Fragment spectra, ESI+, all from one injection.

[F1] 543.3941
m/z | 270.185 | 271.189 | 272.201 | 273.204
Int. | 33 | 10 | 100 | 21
label | C18H24NO+ | - | C18H26NO+ | -
Tentative composition C36H51N2O2+. Confidence 0.82. Observed at 6.3 min.

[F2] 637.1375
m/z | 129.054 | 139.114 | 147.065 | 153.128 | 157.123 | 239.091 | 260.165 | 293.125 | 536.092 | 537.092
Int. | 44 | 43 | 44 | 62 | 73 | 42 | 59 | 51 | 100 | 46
Low-mass fragments fit 157.123 C9H17O2+, 129.054 C6H9O3+. Observed at 6.4 min.

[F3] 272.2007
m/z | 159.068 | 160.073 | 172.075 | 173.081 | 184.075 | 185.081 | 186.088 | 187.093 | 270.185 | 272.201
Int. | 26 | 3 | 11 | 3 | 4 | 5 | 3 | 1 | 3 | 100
label | C10H9NO+• | - | C11H10NO+ loss of C7H16 | - | - | - | - | - | - | C18H26NO+ (precursor)
[M+H]+ of C18H25NO; probably 2-Nonylquinolin-4(1h)-One, CCCCCCCCCc1cc(=O)c2ccccc2[nH]1 or a near isomer. Class: Quinolines and derivatives. Confidence 0.83. Observed at 6.4 min.
Possible structures for C18H25NO [M+H]+ (probability): 0.33 2-Nonylquinolin-4(1h)-One, CCCCCCCCCc1cc(=O)c2ccccc2[nH]1; 0.04 3-methyl-2-octyl-1H-quinolin-4-one, CCCCCCCCc1[nH]c2ccccc2c(=O)c1C; 0.63 none of these

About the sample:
Organism or sample type: Pseudomonas aeruginosa
Instrument: impact
Study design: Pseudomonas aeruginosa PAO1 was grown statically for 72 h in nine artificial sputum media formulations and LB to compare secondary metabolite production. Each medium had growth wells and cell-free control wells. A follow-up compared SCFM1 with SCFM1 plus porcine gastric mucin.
This injection: strain: PAO1; time: 72 h; medium: LB; setting: static 24-well plate, 37 C
Project: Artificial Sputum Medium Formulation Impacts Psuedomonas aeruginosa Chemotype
Keywords: artificial sputum medium, ASM, Biofilm
